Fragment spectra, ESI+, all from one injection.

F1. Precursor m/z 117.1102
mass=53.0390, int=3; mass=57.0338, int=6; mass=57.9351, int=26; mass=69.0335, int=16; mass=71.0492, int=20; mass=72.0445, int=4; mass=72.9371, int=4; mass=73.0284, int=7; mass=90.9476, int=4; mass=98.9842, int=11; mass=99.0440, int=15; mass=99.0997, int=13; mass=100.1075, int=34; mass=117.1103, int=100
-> Ion formula probably C6H14NO+. The selected precursor is its M+1 isotope peak. Observed at 4.0 min.

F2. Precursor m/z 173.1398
mass=72.0808, int=4, ion=C4H10N+; mass=84.0444, int=100, ion=C4H6NO+; mass=90.9477, int=6; mass=95.0606, int=3; mass=113.1073, int=19, ion=C6H13N2+; mass=114.0913, int=55, ion=C6H12NO+; mass=115.0865, int=9, ion=C5H11N2O+; mass=127.0499, int=3; mass=131.1179, int=6, ion=C6H15N2O+; mass=155.0451, int=20; mass=155.0816, int=5; mass=156.1131, int=39, ion=C7H14N3O+; mass=162.9685, int=4; mass=173.1398, int=71, ion=precursor
-> Tentatively Acetylagmatine, CC(=O)NCCCCNC(=N)N or a related isomer (C7H16N4O, [M+H]+). Class: Carboxylic acids and derivatives. Observed at 4.1 min.
Structure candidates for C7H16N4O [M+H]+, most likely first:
- Acetylagmatine, CC(=O)NCCCCNC(=N)N, p=0.44
- not listed, p=0.56

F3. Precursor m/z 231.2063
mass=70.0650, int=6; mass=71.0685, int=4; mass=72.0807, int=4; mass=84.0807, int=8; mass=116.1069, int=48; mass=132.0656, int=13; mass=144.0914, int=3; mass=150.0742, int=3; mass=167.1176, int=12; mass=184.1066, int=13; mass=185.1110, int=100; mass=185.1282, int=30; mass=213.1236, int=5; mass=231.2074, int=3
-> Ion formula probably C12H27N2O2+. Another ion of the same compound would help confirm this. Observed at 4.1 min.

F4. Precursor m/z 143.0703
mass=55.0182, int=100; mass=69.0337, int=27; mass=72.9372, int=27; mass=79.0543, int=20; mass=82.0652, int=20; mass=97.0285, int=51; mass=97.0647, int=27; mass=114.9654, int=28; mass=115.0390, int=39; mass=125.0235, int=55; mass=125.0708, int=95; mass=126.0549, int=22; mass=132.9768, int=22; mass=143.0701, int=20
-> Mass differences fit C2H4 to 115.0390, CH2O2 to 97.0647, C2H6O to 97.0285, CH2O2 + H2O to 79.0543. Fragments with one fitting formula: 115.0390 C5H7O3+, 97.0647 C6H9O+, 97.0285 C5H5O2+, 82.0652 C5H8N+, 79.0543 C6H7+, 69.0337 C4H5O+, 55.0182 C3H3O+. Observed at 4.1 min.

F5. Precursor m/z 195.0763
mass=51.9504, int=1; mass=68.0891, int=1; mass=74.0059, int=5; mass=89.0595, int=2; mass=106.8873, int=1; mass=111.0695, int=1; mass=122.0270, int=30; mass=123.0263, int=14; mass=138.0659, int=2; mass=149.0709, int=53, ion=C8H9N2O+; mass=151.0863, int=5, ion=C8H11N2O+; mass=177.0755, int=2; mass=177.9996, int=2; mass=195.0750, int=100, ion=precursor
-> C9H11N2O3+; most likely C9H10N2O3 as [M+H]+. No structure assigned. Class: Carboxylic acids and derivatives. Observed at 4.2 min.
Structure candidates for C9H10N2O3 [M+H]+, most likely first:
- 2-[(2-methylpyridine-4-carbonyl)amino]acetic acid, Cc1cc(C(=O)NCC(=O)O)ccn1, p=0.20
- 2-[(6-methylpyridine-3-carbonyl)amino]acetic acid, Cc1ccc(C(=O)NCC(=O)O)cn1 (in silico), p=0.06
- 2-[(5-methylpyridine-3-carbonyl)amino]acetic acid, Cc1cncc(C(=O)NCC(=O)O)c1, p=0.04
- not listed, p=0.70

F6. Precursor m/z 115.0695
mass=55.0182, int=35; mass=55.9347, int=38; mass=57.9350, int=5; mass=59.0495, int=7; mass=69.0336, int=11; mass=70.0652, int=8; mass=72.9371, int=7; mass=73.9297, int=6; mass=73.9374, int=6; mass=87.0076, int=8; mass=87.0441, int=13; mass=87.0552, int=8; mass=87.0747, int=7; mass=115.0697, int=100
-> Composition C4H8N3O+; not identified further. The selected precursor is its M+1 isotope peak. Observed at 4.2 min.

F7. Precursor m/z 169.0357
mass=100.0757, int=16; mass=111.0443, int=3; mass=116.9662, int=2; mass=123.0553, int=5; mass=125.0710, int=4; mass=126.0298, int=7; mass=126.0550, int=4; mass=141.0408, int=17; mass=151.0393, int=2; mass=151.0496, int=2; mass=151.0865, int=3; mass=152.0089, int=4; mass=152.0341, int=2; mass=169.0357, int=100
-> [M+H]+ of C5H4N4O3, probably Uric acid, O=c1[nH]c(=O)c2[nH]c(O)nc2[nH]1. Observed at 4.2 min.

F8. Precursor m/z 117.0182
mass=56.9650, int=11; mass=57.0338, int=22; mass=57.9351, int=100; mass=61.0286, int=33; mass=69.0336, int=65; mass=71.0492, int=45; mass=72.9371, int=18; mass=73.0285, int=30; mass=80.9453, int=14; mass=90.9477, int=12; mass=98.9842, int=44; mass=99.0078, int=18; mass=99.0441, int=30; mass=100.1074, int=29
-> C4H5O4+; most likely C4H4O4 as [M+H]+. No structure assigned. Observed at 4.3 min.

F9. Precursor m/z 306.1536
mass=60.0810, int=9, ion=C3H10N+; mass=72.0809, int=3, ion=C4H10N+; mass=85.0284, int=41, ion=C4H5O2+; mass=103.0389, int=3, ion=C4H7O3+; mass=120.0654, int=2, ion=C4H10NO3+; mass=127.0391, int=3, ion=C6H7O3+; mass=144.1015, int=2, ion=C7H14NO2+; mass=145.0495, int=24, ion=C6H9O4+; mass=180.1889, int=1; mass=187.1071, int=2; mass=214.0591, int=2; mass=224.0475, int=1; mass=229.0707, int=11, ion=C10H13O6+; mass=306.1544, int=100, ion=precursor
-> Likely the lipid CAR 6:1;O3 (C13H23NO7, [M+H]+). Observed at 4.5 min.

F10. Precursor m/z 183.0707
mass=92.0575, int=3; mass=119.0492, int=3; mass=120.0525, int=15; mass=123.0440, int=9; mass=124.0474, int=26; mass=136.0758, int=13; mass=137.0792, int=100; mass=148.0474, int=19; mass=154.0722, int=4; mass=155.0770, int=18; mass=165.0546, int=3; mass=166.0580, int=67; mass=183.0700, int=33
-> Mass differences fit CO to 155.0770. Fragments with one fitting formula: 136.0758 C8H10NO+. Observed at 4.6 min.

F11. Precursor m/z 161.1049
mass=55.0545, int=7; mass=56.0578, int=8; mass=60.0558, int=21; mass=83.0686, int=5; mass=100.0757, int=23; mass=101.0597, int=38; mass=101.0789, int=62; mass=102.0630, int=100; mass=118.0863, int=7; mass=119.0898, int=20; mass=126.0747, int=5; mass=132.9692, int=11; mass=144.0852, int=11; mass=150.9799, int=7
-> Fragments with one fitting formula: 118.0863 C5H12NO2+, 101.0597 C5H9O2+, 100.0757 C5H10NO+, 55.0545 C4H7+. Observed at 4.6 min.

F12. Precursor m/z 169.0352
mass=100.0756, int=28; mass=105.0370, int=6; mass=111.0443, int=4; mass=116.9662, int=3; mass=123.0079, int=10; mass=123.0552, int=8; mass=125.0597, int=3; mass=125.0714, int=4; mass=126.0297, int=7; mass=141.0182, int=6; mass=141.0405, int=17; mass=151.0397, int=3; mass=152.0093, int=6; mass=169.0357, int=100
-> Composition C5H5N4O3+; not identified further. Observed at 4.6 min.

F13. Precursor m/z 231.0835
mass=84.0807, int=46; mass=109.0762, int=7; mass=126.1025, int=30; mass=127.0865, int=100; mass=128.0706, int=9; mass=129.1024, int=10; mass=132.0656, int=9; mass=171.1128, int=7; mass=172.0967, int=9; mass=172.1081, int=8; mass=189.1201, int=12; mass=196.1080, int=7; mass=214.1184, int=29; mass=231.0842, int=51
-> Fragments with one fitting formula: 128.0706 C6H10NO2+, 127.0865 C6H11N2O+, 109.0762 C6H9N2+, 84.0807 C5H10N+. Observed at 4.6 min.

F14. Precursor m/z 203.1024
mass=70.0652, int=100, ion=C4H8N+; mass=71.0492, int=29, ion=C4H7O+; mass=71.0603, int=76, ion=C3H7N2+; mass=71.0685, int=79; mass=72.0527, int=23; mass=72.0638, int=49; mass=88.0757, int=34, ion=C4H10NO+; mass=89.0790, int=26; mass=98.0601, int=16, ion=C5H8NO+; mass=115.0585, int=12; mass=115.0868, int=8, ion=C5H11N2O+; mass=130.0500, int=43, ion=C5H8NO3+; mass=133.0691, int=8; mass=159.1326, int=19
-> C8H15N2O4+; most likely C8H14N2O4 as [M+H]+. No structure assigned. Class: Carboxylic acids and derivatives. Observed at 4.7 min.

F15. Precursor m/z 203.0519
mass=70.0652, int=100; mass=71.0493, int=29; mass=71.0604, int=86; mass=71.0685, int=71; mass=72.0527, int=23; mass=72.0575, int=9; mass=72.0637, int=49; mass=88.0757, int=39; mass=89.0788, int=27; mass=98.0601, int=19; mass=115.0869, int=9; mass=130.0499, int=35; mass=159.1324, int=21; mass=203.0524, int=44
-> Fragments with one fitting formula: 130.0499 C5H8NO3+, 71.0604 C3H7N2+, 71.0493 C4H7O+. Observed at 4.7 min.

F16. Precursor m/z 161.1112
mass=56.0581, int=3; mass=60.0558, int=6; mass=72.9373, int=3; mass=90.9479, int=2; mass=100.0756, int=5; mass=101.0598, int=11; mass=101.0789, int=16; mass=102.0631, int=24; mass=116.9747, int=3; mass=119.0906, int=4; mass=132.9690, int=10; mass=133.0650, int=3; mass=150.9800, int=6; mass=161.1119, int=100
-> Composition C6H14N3O2+; not identified further. The selected precursor is its M+1 isotope peak. Observed at 4.7 min.

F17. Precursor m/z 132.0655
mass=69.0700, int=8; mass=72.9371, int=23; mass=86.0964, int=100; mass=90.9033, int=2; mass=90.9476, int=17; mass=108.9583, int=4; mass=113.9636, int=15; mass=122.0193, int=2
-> Composition C5H10NO3+; not identified further. Some main peaks are unassigned, so the spectrum may be mixed. Observed at 4.7 min.

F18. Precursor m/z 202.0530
mass=70.0652, int=100, ion=C4H8N+; mass=71.0492, int=28, ion=C4H7O+; mass=71.0604, int=69; mass=88.0756, int=32, ion=C4H10NO+; mass=88.0868, int=4; mass=114.0549, int=7, ion=C5H8NO2+; mass=115.0389, int=5, ion=C5H7O3+; mass=123.0677, int=8; mass=127.0866, int=4; mass=132.0654, int=5, ion=C5H10NO3+; mass=140.1183, int=2; mass=158.1288, int=12; mass=174.1234, int=4; mass=202.0540, int=9, ion=precursor
-> C8H12NO3S+; most likely C8H11NO3S as [M+H]+. No structure assigned. Observed at 4.8 min.

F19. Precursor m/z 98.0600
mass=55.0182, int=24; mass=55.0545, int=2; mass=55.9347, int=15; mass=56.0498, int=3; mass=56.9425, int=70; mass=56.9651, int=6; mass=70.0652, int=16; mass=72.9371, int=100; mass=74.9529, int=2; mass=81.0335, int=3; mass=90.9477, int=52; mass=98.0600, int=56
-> Composition C5H8NO+; not identified further. Another ion of the same compound would help confirm this. Some main peaks are unassigned, so the spectrum may be mixed. Observed at 4.8 min.

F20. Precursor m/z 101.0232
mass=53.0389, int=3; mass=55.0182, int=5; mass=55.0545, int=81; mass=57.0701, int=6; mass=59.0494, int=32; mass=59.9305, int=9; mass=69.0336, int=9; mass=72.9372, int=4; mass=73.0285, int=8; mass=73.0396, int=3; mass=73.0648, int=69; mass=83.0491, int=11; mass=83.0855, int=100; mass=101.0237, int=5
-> Ion formula probably C4H5O3+. Some main peaks are unassigned, so the spectrum may be mixed. Observed at 4.8 min.

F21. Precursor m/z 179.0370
mass=55.0181, int=20, ion=C3H3O+; mass=73.0106, int=76, ion=C3H5S+; mass=89.0234, int=32, ion=C3H5O3+; mass=102.9849, int=25, ion=C3H3O2S+; mass=105.0698, int=28; mass=116.9746, int=19; mass=120.9954, int=100, ion=C3H5O3S+; mass=132.0808, int=42; mass=132.9693, int=38; mass=133.0320, int=82, ion=C5H9O2S+; mass=147.0435, int=53; mass=150.9804, int=19; mass=161.0599, int=23; mass=179.0367, int=27, ion=precursor
-> Ion formula probably C6H11O4S+. Observed at 4.9 min.

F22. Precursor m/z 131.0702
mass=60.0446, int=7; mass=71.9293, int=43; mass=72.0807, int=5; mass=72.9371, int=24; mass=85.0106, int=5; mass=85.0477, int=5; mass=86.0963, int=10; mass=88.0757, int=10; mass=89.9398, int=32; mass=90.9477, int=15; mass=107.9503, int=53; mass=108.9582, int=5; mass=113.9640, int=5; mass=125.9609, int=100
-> Likely inorganic or metal-containing ion. Observed at 5.0 min.

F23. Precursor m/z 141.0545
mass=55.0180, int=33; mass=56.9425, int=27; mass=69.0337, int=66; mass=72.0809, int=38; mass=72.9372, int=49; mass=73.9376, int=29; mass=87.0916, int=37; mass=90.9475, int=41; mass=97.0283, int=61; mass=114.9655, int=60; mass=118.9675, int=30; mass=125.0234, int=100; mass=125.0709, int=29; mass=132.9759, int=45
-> Composition C7H9O3+; not identified further. Some main peaks are unassigned, so the spectrum may be mixed. Observed at 5.0 min.

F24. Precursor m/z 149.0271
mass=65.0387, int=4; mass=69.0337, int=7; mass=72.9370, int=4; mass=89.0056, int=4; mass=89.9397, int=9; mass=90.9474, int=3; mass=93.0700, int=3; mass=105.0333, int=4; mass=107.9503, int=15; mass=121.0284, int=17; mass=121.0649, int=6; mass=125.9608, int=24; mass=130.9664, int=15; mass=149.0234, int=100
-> Mass differences fit C2H4O2 to 89.0056. Fragments with one fitting formula: 69.0337 C4H5O+. Observed at 5.1 min.

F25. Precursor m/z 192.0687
mass=55.9346, int=10; mass=56.0259, int=19; mass=61.0109, int=9, ion=C2H5S+; mass=69.0336, int=6, ion=C4H5O+; mass=71.0493, int=35, ion=C4H7O+; mass=71.9291, int=8; mass=78.0373, int=53, ion=C2H8NS+; mass=90.9477, int=14; mass=110.0602, int=6, ion=C6H8NO+; mass=115.0390, int=100, ion=C5H7O3+; mass=136.9527, int=5; mass=174.0908, int=8; mass=175.1487, int=5; mass=192.0663, int=22
-> C7H14NO3S+; most likely C7H13NO3S as [M+H]+. No structure assigned. Observed at 5.2 min.

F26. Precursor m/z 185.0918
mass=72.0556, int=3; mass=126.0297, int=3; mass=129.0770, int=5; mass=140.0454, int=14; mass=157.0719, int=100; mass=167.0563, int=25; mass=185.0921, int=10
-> Ion formula probably C8H13N2O3+. Observed at 5.3 min.

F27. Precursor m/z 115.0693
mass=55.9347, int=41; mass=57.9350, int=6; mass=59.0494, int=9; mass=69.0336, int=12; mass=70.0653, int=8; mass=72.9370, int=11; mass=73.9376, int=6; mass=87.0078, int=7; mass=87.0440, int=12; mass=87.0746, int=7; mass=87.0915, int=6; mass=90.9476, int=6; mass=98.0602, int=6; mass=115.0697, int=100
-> Mass differences fit CO to 87.0746. Observed at 5.4 min.

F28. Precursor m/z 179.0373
mass=55.0181, int=25, ion=C3H3O+; mass=73.0106, int=100, ion=C3H5S+; mass=89.0056, int=25, ion=C3H5OS+; mass=89.0232, int=42, ion=C3H5O3+; mass=91.0210, int=25, ion=C3H7OS+; mass=105.0699, int=42; mass=116.9746, int=26; mass=120.9955, int=82, ion=C3H5O3S+; mass=132.9695, int=37; mass=133.0318, int=53, ion=C5H9O2S+; mass=133.0650, int=32; mass=150.9803, int=27; mass=161.0120, int=51; mass=161.0603, int=33
-> Ion formula probably C6H11O4S+. Observed at 5.4 min.

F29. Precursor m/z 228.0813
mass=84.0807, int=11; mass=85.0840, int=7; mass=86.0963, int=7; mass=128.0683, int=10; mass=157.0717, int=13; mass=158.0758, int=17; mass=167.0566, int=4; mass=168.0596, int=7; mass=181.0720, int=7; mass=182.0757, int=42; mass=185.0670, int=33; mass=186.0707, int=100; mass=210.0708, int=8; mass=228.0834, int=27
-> Composition C8H11N4O4+; not identified further. The selected precursor is its M+1 isotope peak. Observed at 5.4 min.

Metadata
Source: Homo sapiens
This injection: treatment: nonsmokers; method: LC-MS/MS positive, data-dependent MS2 setting IE1; material: urine
Project: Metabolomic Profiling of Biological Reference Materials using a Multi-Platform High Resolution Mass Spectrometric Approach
Keywords: Metabolomics, Biofluid
